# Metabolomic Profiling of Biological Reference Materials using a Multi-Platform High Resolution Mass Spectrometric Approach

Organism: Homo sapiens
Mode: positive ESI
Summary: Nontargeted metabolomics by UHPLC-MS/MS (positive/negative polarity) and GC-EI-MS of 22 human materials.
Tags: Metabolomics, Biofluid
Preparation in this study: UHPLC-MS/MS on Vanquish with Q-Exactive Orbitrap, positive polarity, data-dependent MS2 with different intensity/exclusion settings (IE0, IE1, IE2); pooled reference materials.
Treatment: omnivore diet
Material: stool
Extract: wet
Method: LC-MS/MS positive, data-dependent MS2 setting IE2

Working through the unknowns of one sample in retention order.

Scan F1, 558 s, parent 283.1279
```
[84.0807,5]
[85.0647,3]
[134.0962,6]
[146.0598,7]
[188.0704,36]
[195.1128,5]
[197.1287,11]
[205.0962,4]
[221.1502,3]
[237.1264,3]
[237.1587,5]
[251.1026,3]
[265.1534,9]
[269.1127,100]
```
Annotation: Precursor loses C3H2O3 to 197.1287. Best ion formula, uncertain: C13H19N2O5+. Another ion of the same compound would help confirm this. Confidence 0.51.

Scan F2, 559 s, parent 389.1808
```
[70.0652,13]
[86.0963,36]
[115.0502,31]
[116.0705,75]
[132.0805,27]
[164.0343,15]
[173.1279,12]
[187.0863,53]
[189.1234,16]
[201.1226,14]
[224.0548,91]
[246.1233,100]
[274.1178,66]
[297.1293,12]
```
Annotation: Tentatively CC(C)C(NC(=O)N1CC(=O)Nc2ccccc21)C(=O)N1CCCC1C(=O)O or a related isomer (C19H24N4O5, [M+H]+). Confidence 0.56.
Chance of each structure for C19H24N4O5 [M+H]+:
CC(C)C(NC(=O)N1CC(=O)Nc2ccccc21)C(=O)N1CCCC1C(=O)O: 56%
NC(CO)C(=O)NC(Cc1c[nH]c2ccccc12)C(=O)N1CCCC1C(=O)O: 13%
other: 31%

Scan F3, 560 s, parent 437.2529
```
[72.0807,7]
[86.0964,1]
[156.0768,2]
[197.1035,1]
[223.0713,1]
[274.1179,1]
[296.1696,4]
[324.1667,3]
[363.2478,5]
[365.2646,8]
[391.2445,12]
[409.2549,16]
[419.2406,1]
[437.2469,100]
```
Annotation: Small ions: 156.0768 C6H10N3O2+, 86.0964 C5H12N+, 72.0807 C4H10N+. No formula scored well. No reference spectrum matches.

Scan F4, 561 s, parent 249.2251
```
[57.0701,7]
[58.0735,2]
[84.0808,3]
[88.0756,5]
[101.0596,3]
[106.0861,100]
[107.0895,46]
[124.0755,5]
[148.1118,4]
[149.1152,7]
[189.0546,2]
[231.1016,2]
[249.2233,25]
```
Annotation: No formula scored well. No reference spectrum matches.

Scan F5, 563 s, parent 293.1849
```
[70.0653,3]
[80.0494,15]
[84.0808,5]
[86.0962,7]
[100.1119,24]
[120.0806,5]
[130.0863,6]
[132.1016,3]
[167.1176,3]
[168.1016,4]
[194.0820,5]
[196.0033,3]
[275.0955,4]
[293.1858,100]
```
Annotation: Best ion formula, uncertain: C16H25N2O3+. Confidence 0.54.

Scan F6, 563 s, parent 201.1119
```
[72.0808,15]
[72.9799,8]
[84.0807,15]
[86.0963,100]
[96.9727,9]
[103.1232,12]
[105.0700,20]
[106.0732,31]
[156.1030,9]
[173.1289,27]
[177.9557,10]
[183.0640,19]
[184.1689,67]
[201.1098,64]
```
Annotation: Small ions: 84.0807 C5H10N+, 72.0808 C4H10N+. No formula scored well. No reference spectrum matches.

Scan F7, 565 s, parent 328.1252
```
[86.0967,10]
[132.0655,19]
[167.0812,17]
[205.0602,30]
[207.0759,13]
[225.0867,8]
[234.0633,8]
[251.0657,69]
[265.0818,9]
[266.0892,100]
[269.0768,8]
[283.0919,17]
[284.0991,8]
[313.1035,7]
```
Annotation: Small ions: 167.0812 C8H11N2O2+, 132.0655 C5H10NO3+, 86.0967 C5H12N+. Candidate ion formulas, none certain: C12H18N5O6+ (score 0.16, explains 93%). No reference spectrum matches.

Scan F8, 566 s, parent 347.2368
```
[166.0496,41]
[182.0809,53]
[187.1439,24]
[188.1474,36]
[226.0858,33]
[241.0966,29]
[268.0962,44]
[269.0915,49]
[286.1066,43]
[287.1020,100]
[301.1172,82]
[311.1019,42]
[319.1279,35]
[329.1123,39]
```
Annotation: Best ion formula, uncertain: C16H32N3O5+. What was isolated is the M+1 isotope of that ion.

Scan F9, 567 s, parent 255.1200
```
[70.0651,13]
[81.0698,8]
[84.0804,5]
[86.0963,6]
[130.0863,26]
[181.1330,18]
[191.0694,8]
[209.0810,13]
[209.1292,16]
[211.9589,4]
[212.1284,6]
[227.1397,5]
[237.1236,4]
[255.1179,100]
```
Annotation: Small ions: 130.0863 C6H12NO2+, 86.0963 C5H12N+, 84.0804 C5H10N+, 81.0698 C6H9+, 70.0651 C4H8N+. Commonly read as 86.0963 (leucine or isoleucine immonium), 84.0804 (lysine or pipecolate immonium), 70.0651 (proline immonium), though other structures fit. No formula scored well. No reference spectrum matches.

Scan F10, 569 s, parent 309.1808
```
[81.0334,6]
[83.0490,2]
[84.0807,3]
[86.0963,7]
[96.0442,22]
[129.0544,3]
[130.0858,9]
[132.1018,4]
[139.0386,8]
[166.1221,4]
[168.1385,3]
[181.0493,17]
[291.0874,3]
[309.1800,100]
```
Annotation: Best ion formula, uncertain: C16H25N2O4+. A better scan would help confirm this. Confidence 0.54.

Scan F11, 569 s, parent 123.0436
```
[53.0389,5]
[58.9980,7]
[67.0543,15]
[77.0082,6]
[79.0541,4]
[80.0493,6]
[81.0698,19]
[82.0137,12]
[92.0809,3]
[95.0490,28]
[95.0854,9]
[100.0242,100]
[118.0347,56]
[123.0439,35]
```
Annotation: Precursor loses CO to 95.0490. Composition C7H7O2+; not identified further. Possibly formed in the source.

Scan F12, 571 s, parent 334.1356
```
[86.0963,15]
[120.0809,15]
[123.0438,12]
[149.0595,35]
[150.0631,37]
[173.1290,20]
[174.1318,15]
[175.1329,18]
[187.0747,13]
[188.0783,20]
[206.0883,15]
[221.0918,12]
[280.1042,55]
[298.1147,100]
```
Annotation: Precursor loses 2 H2O to 298.1147, 3 H2O to 280.1042, C6H10O4 to 188.0783. Small ions: 123.0438 C7H7O2+, 120.0809 C8H10N+, 86.0963 C5H12N+. Commonly read as 86.0963 (leucine or isoleucine immonium), though other structures fit. No formula scored well. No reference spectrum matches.

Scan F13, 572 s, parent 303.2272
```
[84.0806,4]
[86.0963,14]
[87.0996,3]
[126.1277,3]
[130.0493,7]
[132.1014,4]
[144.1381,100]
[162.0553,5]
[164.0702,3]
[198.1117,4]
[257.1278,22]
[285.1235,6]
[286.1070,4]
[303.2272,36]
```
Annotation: Ion C15H31N2O4+, likely [M+H]+ of C15H30N2O4; structure open. Class: Carboxylic acids and derivatives. Confidence 0.85.

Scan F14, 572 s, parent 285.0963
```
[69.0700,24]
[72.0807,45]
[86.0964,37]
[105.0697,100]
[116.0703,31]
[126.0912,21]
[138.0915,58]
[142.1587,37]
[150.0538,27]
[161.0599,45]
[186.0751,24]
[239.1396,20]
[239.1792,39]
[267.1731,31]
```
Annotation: Small ions: 138.0915 C8H12NO+, 126.0912 C7H12NO+, 116.0703 C5H10NO2+, 105.0697 C8H9+, 72.0807 C4H10N+, 69.0700 C5H9+. No formula scored well. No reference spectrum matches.

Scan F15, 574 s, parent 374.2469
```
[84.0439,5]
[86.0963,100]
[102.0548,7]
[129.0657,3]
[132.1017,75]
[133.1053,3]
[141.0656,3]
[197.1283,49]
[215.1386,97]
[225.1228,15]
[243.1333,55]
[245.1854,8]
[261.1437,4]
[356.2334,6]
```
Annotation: Tentatively Gln-Leu-Ile, CCC(C)C(NC(=O)C(CC(C)C)NC(=O)C(N)CCC(N)=O)C(=O)O or a related isomer (C17H32N4O5, [M+H]+). What was isolated is the M+1 isotope of that ion. Confidence 0.51.

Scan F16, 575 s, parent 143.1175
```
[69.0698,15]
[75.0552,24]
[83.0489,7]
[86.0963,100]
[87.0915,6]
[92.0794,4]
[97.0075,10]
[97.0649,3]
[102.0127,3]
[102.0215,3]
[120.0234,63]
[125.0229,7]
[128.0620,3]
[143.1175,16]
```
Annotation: Precursor loses C5H8 to 75.0552. Best ion formula, uncertain: C7H15N2O+. Class: Carboxylic acids and derivatives. Possibly formed in the source. Confidence 0.78.

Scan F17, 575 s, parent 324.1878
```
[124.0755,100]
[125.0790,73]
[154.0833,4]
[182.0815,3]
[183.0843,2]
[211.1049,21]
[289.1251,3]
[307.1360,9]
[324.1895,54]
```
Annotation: Ion C14H27N3NaO4+, likely [M+Na]+ of C14H27N3O4; structure open. Another ion of the same compound would help confirm this. Confidence 0.90.

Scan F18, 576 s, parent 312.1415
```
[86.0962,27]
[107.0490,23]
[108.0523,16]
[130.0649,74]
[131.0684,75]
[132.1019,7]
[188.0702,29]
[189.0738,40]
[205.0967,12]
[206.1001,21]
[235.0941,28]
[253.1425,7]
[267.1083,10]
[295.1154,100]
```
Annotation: Precursor loses NH3 to 295.1154. Best ion formula, uncertain: C18H19N2O3+. What was isolated is the M+1 isotope of that ion.

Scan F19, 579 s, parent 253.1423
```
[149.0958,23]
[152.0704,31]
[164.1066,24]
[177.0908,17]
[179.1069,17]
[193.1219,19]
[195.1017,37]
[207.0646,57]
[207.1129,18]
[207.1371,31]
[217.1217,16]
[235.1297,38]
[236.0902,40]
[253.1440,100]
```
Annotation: Precursor loses 2 H2O to 217.1217, CH2O2 to 207.1371, C2H4O2 to 193.1219. Small ions: 149.0958 C10H13O+. No formula scored well. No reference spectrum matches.

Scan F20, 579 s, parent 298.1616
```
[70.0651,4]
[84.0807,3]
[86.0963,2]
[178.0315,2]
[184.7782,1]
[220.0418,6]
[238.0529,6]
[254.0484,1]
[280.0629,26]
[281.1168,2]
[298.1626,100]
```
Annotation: Composition C13H25NNaO5+; not identified further. Another ion of the same compound would help confirm this.

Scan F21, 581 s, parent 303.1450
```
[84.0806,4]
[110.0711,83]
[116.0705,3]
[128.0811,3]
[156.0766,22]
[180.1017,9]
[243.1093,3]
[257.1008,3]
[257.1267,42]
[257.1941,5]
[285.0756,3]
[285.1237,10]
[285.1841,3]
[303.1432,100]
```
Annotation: Small ions: 156.0766 C6H10N3O2+, 110.0711 C5H8N3+. Commonly read as 110.0711 (histidine immonium), though other structures fit. No formula scored well. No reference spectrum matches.

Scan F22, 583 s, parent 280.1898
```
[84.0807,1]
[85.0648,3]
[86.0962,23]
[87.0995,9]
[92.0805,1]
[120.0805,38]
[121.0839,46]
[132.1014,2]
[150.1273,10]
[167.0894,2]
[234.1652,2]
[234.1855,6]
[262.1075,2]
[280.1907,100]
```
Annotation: Precursor loses CH2O2 to 234.1855. Composition C16H26NO3+; not identified further. Class: Carboxylic acids and derivatives. Confidence 0.98.

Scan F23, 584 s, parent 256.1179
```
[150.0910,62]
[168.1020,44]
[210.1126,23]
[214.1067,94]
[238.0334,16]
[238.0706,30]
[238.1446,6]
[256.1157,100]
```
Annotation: Precursor loses C2H2O to 214.1067, CH2O2 to 210.1126. Small ions: 168.1020 C9H14NO2+, 150.0910 C9H12NO+. Candidate ion formulas, none certain: C12H18NO5+ (score 0.85, explains 71%). The first would be C12H17NO5 as [M+H]+. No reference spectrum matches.

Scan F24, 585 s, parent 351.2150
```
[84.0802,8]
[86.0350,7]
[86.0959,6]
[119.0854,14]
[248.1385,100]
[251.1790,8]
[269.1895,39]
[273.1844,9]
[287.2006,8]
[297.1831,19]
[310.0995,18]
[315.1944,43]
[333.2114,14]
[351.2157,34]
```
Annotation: Precursor loses 2 H2O to 315.1944, 3 H2O to 297.1831. Best ion formula, uncertain: C20H31O5+. A better scan would help confirm this.

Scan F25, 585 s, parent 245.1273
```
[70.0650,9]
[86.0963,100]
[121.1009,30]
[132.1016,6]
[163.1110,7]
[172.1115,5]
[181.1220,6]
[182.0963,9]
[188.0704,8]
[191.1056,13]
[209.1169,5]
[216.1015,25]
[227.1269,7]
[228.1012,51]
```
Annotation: Precursor loses NH3 to 228.1012. Small ions: 172.1115 C12H14N+, 163.1110 C11H15O+, 121.1009 C9H13+, 86.0963 C5H12N+, 70.0650 C4H8N+. Commonly read as 86.0963 (leucine or isoleucine immonium), though other structures fit. Candidate ion formulas, none certain: C14H17N2O2+ (score 0.86, explains 82%). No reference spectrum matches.

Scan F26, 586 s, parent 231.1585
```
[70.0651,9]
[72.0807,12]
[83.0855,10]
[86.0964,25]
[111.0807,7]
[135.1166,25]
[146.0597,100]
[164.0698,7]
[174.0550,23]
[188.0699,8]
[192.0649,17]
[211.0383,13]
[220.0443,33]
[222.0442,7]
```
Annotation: Small ions: 111.0807 C7H11O+, 86.0964 C5H12N+, 83.0855 C6H11+, 72.0807 C4H10N+, 70.0651 C4H8N+. Commonly read as 86.0964 (leucine or isoleucine immonium), though other structures fit. No formula scored well. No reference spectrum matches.

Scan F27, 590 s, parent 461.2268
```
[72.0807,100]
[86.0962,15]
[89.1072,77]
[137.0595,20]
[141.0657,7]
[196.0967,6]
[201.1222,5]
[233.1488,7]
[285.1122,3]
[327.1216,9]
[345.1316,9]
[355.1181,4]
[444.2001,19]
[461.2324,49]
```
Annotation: Precursor loses NH3 to 444.2001. Small ions: 141.0657 C6H9N2O2+, 137.0595 C8H9O2+, 89.1072 C4H13N2+, 86.0962 C5H12N+, 72.0807 C4H10N+. Commonly read as 86.0962 (leucine or isoleucine immonium), though other structures fit. Candidate ion formulas, none certain: C24H33N2O7+ (score 0.85, explains 86%). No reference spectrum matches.

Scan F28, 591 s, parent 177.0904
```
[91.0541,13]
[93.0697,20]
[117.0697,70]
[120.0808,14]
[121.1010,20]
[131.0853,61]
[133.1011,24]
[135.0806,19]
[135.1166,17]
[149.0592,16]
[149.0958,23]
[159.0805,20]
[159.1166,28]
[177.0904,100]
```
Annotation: Precursor loses CO to 149.0958, CO2 to 133.1011, CH2O2 to 131.0853, C2H4O2 to 117.0697. Small ions: 149.0958 C10H13O+, 135.0806 C9H11O+, 133.1011 C10H13+, 131.0853 C10H11+, 121.1010 C9H13+, 120.0808 C8H10N+, 117.0697 C9H9+, 93.0697 C7H9+. Commonly read as 120.0808 (phenylalanine immonium), though other structures fit. No formula scored well. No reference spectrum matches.

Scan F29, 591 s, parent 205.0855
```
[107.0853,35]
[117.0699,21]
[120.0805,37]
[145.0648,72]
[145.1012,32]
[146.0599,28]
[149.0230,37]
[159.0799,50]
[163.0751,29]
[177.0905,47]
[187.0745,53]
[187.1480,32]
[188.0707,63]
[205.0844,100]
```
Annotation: Precursor loses H2O to 187.0745, CO to 177.0905, CH2O2 to 159.0799, C2H4O2 to 145.0648. Small ions: 145.1012 C11H13+, 117.0699 C9H9+, 107.0853 C8H11+. No formula scored well. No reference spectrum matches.
